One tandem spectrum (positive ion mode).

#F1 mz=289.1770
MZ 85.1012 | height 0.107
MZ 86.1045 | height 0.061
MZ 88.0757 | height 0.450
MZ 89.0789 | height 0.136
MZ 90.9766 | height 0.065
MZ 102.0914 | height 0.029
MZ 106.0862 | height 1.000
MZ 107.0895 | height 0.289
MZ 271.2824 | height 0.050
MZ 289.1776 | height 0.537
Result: Composition C16H26NaO3+; not identified further. Another ion of the same compound would help confirm this. It comes off at 539 s.

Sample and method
Source given for the study: environmental samples
Mass spectrometer: Q Exactive
Material: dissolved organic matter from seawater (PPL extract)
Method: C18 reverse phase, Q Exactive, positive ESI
Extract: solid phase extraction (PPL), methanol
Data set: Lab ETNP 2017 and 2018
